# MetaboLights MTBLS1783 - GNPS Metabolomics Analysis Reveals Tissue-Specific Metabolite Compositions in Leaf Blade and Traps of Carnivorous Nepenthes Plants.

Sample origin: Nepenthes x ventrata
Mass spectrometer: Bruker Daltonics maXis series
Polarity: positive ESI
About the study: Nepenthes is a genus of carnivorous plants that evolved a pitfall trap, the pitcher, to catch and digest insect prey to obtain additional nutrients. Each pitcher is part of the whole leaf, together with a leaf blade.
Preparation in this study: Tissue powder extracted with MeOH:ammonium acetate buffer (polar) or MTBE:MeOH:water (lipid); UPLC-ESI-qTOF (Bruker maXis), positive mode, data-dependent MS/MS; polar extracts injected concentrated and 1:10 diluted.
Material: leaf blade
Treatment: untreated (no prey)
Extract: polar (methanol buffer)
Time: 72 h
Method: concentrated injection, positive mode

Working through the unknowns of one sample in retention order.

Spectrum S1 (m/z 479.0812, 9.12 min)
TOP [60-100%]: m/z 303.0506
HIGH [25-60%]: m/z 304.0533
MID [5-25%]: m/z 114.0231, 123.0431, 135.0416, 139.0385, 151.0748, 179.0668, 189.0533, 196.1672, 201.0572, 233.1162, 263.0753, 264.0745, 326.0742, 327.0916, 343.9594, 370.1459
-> Mass differences fit C6H8O6 to 303.0506. Ion C21H19O13+, likely [M+H]+ of C21H18O13; structure open. This scan alone may not settle the call.
Structure candidates for C21H18O13 [M+H]+, most likely first: Quercetin-3-O-glucuronide, O=C(O)C1OC(Oc2c(-c3ccc(O)c(O)c3)oc3cc(O)cc(O)c3c2=O)C(O)C(O)C1O 0.27 | not listed 0.73

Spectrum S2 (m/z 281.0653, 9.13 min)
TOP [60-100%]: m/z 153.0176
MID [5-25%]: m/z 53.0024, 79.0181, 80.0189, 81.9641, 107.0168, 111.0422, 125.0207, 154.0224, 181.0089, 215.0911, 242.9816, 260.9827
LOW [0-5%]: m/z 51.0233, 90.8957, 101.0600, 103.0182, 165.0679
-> Tentative composition C13H13O7+. This scan alone may not settle the call.

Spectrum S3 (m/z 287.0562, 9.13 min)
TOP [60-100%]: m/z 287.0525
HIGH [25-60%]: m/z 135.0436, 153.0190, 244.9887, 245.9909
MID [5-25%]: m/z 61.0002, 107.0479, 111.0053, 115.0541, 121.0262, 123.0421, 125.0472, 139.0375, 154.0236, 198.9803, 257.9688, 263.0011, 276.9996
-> Low-mass fragments fit 115.0541 C9H7+.

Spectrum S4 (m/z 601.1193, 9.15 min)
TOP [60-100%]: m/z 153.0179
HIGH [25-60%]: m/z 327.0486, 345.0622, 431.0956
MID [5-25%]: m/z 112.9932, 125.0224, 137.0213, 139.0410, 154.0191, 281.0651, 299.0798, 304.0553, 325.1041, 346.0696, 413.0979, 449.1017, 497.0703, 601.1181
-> Tentative composition C28H25O15+.
Structure candidates for C28H24O15 [M+H]+, most likely first: COC1COC(Oc2c(-c3ccc(O)c(O)c3)oc3cc(O)cc(O)c3c2=O)C(OC(=O)c2cc(O)c(O)c(O)c2)C1O 0.04 | 2''-O-Galloylquercitrin, CC1OC(Oc2c(-c3ccc(O)c(O)c3)oc3cc(O)cc(O)c3c2=O)C(OC(=O)c2cc(O)c(O)c(O)c2)C(O)C1O 0.03 | COC1C(O)COC(Oc2c(-c3ccc(O)c(O)c3)oc3cc(O)cc(O)c3c2=O)C1OC(=O)c1cc(O)c(O)c(O)c1 0.03 | not listed 0.90

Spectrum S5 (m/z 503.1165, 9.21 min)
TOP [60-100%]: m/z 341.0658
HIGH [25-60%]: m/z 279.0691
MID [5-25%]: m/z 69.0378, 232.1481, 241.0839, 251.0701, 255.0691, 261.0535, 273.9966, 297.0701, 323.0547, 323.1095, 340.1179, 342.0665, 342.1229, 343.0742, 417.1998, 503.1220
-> Mass differences fit C6H10O5 to 341.0658. Tentative composition C24H23O12+. This scan alone may not settle the call.
Structure candidates for C24H22O12 [M+H]+, most likely first: O=C(O)C1=CC2=C(OC3OC(CO)C(O)C(O)C3O)C(c3ccc(O)cc3)Oc3cc(O)cc(c32)O1 0.10 | Cc1cc2c(OC3OC(CO)C(O)C(O)C3O)c(-c3cc(O)c(O)c(O)c3)oc3cc(=O)cc(o1)c32 0.09 | not listed 0.81

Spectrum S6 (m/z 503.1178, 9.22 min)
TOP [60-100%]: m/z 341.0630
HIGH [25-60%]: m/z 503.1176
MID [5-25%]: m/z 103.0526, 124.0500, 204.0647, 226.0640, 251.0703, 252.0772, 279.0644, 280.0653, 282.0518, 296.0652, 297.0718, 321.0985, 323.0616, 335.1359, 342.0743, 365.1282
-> Tentative composition C24H23O12+. This scan alone may not settle the call.
Structure candidates for C24H22O12 [M+H]+, most likely first: O=C(O)C1=CC2=C(OC3OC(CO)C(O)C(O)C3O)C(c3ccc(O)cc3)Oc3cc(O)cc(c32)O1 0.10 | Cc1cc2c(OC3OC(CO)C(O)C(O)C3O)c(-c3cc(O)c(O)c(O)c3)oc3cc(=O)cc(o1)c32 0.09 | not listed 0.81

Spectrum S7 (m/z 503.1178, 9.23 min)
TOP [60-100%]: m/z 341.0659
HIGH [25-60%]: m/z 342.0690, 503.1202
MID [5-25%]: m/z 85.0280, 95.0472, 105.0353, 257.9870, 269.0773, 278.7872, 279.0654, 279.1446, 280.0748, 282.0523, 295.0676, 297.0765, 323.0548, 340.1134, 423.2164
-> Mass differences fit C6H10O5 to 341.0659, C6H12O6 to 323.0548. Tentative composition C24H23O12+. This scan alone may not settle the call.
Structure candidates for C24H22O12 [M+H]+, most likely first: O=C(O)C1=CC2=C(OC3OC(CO)C(O)C(O)C3O)C(c3ccc(O)cc3)Oc3cc(O)cc(c32)O1 0.10 | Cc1cc2c(OC3OC(CO)C(O)C(O)C3O)c(-c3cc(O)c(O)c(O)c3)oc3cc(=O)cc(o1)c32 0.09 | not listed 0.81

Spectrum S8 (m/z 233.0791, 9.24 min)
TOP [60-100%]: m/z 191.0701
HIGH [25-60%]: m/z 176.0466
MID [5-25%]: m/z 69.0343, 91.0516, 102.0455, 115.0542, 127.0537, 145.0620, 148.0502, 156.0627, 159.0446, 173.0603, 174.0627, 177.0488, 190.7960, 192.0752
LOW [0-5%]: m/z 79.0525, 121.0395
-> Mass differences fit C2H2O to 191.0701. Ion C13H13O4+, likely [M+H]+ of C13H12O4; structure open. This scan alone may not settle the call.

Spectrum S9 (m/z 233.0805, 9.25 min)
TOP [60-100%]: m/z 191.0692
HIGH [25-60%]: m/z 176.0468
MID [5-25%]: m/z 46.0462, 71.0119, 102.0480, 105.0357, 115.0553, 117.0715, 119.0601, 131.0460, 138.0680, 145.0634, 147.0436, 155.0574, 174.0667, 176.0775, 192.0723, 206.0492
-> Ion C13H13O4+, likely [M+H]+ of C13H12O4; structure open. This scan alone may not settle the call.

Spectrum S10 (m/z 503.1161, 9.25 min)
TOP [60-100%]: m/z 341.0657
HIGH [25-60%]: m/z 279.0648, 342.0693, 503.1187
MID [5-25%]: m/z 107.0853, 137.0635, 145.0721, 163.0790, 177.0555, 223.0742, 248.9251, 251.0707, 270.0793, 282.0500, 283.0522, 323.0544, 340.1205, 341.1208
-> Mass differences fit C6H10O5 to 341.0657, C6H12O6 to 323.0544. Tentative composition C24H23O12+.
Structure candidates for C24H22O12 [M+H]+, most likely first: O=C(O)C1=CC2=C(OC3OC(CO)C(O)C(O)C3O)C(c3ccc(O)cc3)Oc3cc(O)cc(c32)O1 0.20 | O=C(O)CC(=O)c1cc2c(=O)c(-c3ccc(O)cc3)coc2cc1OC1OC(CO)C(O)C(O)C1O 0.04 | not listed 0.76

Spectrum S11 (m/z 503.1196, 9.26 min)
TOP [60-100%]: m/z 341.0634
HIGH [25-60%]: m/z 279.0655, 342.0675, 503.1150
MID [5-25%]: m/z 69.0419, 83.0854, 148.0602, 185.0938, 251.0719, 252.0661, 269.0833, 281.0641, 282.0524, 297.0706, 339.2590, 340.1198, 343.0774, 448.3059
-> Tentative composition C24H23O12+. This scan alone may not settle the call.
Structure candidates for C24H22O12 [M+H]+, most likely first: O=C(O)C1=CC2=C(OC3OC(CO)C(O)C(O)C3O)C(c3ccc(O)cc3)Oc3cc(O)cc(c32)O1 0.10 | Cc1cc2c(OC3OC(CO)C(O)C(O)C3O)c(-c3cc(O)c(O)c(O)c3)oc3cc(=O)cc(o1)c32 0.09 | not listed 0.81

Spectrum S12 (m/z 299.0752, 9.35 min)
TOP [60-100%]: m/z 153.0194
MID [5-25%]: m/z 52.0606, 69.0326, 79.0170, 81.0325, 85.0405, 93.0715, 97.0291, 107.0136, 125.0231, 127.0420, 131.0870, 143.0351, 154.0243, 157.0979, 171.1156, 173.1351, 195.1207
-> Tentative composition C13H15O8+.

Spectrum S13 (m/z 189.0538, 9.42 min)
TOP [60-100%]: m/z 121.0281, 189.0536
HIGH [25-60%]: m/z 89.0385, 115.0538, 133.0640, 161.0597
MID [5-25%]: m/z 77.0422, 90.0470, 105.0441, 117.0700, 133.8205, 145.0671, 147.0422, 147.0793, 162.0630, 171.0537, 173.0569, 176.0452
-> Mass differences fit CO to 161.0597, C2H2O3 to 115.0538. Tentatively Plumbagin, CC1=CC(=O)c2c(O)cccc2C1=O or a related isomer (C11H8O3, [M+H]+).
Structure candidates for C11H8O3 [M+H]+, most likely first: Plumbagin, CC1=CC(=O)c2c(O)cccc2C1=O 0.32 | Isoplumbagin, CC1=CC(=O)c2cccc(O)c2C1=O 0.07 | not listed 0.61

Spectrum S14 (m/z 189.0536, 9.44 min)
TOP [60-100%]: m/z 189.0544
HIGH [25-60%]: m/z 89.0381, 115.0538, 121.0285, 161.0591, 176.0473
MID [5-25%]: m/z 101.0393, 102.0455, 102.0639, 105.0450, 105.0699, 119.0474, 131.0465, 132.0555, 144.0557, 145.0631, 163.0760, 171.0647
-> Mass differences fit CO to 161.0591, CO2 to 145.0631, C2H2O3 to 115.0538. Tentatively Plumbagin, CC1=CC(=O)c2c(O)cccc2C1=O or a related isomer (C11H8O3, [M+H]+).
Structure candidates for C11H8O3 [M+H]+, most likely first: Plumbagin, CC1=CC(=O)c2c(O)cccc2C1=O 0.30 | Isoplumbagin, CC1=CC(=O)c2cccc(O)c2C1=O 0.07 | not listed 0.63

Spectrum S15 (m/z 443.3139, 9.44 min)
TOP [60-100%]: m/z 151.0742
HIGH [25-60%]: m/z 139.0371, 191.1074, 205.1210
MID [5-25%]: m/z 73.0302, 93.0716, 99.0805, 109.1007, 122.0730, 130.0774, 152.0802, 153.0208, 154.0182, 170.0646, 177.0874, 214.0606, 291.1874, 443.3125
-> Tentative composition C28H43O4+.
